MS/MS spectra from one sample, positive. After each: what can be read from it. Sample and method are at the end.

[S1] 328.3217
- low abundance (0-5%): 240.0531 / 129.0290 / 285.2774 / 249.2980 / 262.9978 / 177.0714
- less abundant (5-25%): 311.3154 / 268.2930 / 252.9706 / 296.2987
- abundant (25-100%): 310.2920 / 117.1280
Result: Best ion formula, uncertain: C20H42NO2+. Some main peaks are unassigned, so the spectrum may be mixed. RT 10.0 min.

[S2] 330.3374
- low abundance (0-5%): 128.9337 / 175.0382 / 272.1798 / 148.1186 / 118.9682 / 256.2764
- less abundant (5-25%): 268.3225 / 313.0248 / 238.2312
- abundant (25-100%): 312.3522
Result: Best ion formula, uncertain: C20H44NO2+. Some main peaks are unassigned, so the spectrum may be mixed. RT 9.6 min.

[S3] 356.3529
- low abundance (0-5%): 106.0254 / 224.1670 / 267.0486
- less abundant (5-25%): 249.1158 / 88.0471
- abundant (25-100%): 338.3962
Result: Best ion formula, uncertain: C22H46NO2+. Some main peaks are unassigned, so the spectrum may be mixed. RT 9.7 min.

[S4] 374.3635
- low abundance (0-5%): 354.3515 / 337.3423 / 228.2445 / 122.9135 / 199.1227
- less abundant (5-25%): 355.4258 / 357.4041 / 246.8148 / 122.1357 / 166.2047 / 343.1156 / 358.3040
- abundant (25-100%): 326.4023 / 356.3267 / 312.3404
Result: Best ion formula, uncertain: C22H48NO3+. This scan alone may not settle the call. RT 9.6 min.

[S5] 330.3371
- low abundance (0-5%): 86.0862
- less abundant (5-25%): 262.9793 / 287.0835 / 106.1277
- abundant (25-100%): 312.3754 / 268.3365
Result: Best ion formula, uncertain: C20H44NO2+. Some main peaks are unassigned, so the spectrum may be mixed. RT 9.4 min.

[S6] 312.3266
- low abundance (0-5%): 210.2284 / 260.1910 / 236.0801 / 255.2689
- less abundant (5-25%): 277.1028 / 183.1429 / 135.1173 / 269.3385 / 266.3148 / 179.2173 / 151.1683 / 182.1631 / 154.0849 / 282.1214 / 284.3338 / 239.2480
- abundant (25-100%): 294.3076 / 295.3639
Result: Best ion formula, uncertain: C20H42NO+. This scan alone may not settle the call. Some main peaks are unassigned, so the spectrum may be mixed. RT 9.5 min.

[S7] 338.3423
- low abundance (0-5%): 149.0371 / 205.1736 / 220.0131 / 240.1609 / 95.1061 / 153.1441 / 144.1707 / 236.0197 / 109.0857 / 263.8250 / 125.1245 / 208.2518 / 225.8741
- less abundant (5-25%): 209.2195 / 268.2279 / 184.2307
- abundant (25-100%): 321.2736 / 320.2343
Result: Ion formula C22H44NO+; adduct and structure open. This scan alone may not settle the call. Some main peaks are unassigned, so the spectrum may be mixed. RT 9.5 min.

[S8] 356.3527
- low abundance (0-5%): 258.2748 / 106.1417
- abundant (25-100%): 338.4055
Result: Ion formula C22H46NO2+; adduct and structure open. Some main peaks are unassigned, so the spectrum may be mixed. RT 10.2 min.

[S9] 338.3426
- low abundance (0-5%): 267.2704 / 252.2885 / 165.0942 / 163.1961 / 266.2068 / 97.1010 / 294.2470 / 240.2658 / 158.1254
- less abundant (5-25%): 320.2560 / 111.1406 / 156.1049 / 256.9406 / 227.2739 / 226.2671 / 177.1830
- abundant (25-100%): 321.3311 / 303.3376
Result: Best ion formula, uncertain: C22H44NO+. This scan alone may not settle the call. Some main peaks are unassigned, so the spectrum may be mixed. RT 10.1 min.

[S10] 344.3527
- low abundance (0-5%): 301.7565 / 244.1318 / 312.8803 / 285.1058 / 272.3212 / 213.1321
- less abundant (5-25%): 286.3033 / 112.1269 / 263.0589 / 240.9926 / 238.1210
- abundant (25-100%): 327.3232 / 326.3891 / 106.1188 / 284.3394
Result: Ion formula C21H46NO2+; adduct and structure open. This scan alone may not settle the call. Some main peaks are unassigned, so the spectrum may be mixed. RT 10.2 min.

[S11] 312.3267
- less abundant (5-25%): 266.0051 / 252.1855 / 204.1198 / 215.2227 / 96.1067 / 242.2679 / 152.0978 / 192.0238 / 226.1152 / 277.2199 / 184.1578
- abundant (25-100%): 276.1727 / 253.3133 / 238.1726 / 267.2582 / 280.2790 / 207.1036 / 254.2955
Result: Best ion formula, uncertain: C20H42NO+. This scan alone may not settle the call. Some main peaks are unassigned, so the spectrum may be mixed. RT 10.2 min.

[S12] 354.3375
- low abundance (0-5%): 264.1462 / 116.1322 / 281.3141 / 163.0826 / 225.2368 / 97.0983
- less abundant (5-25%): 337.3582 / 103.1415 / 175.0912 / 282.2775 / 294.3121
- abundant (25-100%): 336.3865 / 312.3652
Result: Best ion formula, uncertain: C22H44NO2+. This scan alone may not settle the call. Some main peaks are unassigned, so the spectrum may be mixed. RT 10.2 min.

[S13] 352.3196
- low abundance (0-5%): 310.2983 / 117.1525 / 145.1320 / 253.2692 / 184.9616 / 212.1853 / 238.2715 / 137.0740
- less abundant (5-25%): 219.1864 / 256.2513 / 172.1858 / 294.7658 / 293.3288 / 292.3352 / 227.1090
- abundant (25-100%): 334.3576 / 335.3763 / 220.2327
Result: Best ion formula, uncertain: C20H43NNaO2+. This ion alone may not settle the call. Some main peaks are unassigned, so the spectrum may be mixed. RT 9.8 min.

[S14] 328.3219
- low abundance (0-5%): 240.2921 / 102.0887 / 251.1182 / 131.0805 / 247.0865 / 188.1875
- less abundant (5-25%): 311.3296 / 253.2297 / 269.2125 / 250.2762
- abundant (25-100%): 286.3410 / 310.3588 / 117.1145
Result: Best ion formula, uncertain: C20H42NO2+. This scan alone may not settle the call. Some main peaks are unassigned, so the spectrum may be mixed. RT 9.8 min.

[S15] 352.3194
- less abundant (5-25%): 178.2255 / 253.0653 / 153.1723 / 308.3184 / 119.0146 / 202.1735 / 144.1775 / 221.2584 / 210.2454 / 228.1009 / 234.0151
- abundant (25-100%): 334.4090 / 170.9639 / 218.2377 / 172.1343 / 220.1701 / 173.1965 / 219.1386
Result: Best ion formula, uncertain: C20H43NNaO2+. This ion alone may not settle the call. Some main peaks are unassigned, so the spectrum may be mixed. RT 10.0 min.

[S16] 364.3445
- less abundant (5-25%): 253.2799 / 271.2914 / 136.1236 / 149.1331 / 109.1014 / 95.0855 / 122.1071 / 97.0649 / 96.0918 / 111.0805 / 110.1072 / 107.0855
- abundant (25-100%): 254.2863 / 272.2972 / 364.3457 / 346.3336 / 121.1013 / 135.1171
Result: Losses from the precursor: H2O to 346.3336. Fragments with one fitting formula: 149.1331 C11H17+, 135.1171 C10H15+, 121.1013 C9H13+, 109.1014 C8H13+, 95.0855 C7H11+. RT 10.0 min.

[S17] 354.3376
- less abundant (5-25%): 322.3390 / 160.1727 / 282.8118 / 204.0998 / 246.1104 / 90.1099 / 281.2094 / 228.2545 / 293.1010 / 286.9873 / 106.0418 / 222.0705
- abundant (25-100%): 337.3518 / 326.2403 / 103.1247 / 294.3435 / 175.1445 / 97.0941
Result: Best ion formula, uncertain: C22H44NO2+. This scan alone may not settle the call. Some main peaks are unassigned, so the spectrum may be mixed. RT 9.9 min.

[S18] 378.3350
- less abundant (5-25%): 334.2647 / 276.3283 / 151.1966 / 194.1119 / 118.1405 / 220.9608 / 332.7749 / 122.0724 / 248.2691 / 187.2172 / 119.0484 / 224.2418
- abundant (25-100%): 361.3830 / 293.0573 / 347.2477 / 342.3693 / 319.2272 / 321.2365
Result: Ion formula C22H45NNaO2+; adduct and structure open. This ion alone may not settle the call. Some main peaks are unassigned, so the spectrum may be mixed. RT 9.8 min.

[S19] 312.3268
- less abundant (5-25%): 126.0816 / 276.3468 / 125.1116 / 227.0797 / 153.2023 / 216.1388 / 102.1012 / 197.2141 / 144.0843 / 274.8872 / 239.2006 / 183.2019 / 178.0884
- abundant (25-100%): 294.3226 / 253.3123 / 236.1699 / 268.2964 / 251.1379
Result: Best ion formula, uncertain: C20H42NO+. This scan alone may not settle the call. Some main peaks are unassigned, so the spectrum may be mixed. RT 9.9 min.

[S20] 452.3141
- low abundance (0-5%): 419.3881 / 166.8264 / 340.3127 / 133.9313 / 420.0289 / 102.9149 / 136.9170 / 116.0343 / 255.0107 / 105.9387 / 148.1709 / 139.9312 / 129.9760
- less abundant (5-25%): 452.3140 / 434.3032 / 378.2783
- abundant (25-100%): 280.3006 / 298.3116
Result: Losses from the precursor: H2O to 434.3032. Fragments: 434.3032 C22H45NO5P+, 378.2783 C19H41NO4P+, 298.3116 C19H40NO+, 280.3006 C19H38N+. A weak lead: LPE O-17:1, C22H46NO6P, [M+H]+. RT 9.5 min.

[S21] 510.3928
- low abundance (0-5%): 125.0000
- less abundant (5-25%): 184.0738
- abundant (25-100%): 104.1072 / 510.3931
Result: Main product ions: 184.0738 C5H15NO4P+, 104.1072 C5H14NO+. Likely the lipid LPC O-18:0 (C26H56NO6P, [M+H]+). RT 10.2 min.

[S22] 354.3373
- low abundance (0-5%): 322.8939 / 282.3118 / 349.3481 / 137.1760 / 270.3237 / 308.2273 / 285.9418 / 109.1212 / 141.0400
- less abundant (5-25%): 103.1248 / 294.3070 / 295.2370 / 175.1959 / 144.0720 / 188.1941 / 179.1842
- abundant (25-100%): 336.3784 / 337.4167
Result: Best ion formula, uncertain: C22H44NO2+. This scan alone may not settle the call. Some main peaks are unassigned, so the spectrum may be mixed. RT 9.5 min.

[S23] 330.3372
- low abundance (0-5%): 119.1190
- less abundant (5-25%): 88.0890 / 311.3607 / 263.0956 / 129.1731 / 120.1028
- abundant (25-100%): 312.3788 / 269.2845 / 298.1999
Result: Best ion formula, uncertain: C20H44NO2+. Some main peaks are unassigned, so the spectrum may be mixed. RT 10.1 min.

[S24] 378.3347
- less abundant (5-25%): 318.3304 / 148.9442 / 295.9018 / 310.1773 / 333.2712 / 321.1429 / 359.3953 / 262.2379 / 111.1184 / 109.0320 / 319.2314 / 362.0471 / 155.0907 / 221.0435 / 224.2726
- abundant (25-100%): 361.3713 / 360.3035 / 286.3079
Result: Best ion formula, uncertain: C22H45NNaO2+. This ion alone may not settle the call. Some main peaks are unassigned, so the spectrum may be mixed. RT 9.9 min.

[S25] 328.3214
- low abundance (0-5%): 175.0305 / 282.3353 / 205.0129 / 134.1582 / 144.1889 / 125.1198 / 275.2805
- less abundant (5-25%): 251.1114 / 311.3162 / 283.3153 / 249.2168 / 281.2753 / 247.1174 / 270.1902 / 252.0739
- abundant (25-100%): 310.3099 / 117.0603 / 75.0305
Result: Losses from the precursor: H2O to 310.3099. Ion formula C20H42NO2+; adduct and structure open. RT 9.6 min.

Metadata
Sample origin: Homo sapiens
MS platform: LTQ Orbitrap Velos
Study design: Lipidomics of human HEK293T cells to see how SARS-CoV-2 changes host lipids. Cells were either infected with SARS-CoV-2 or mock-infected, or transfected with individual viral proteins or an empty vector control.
Sample metadata: treatment: empty vector control (PLVX); material: cells; time: 48 h; strain: HEK293T
Data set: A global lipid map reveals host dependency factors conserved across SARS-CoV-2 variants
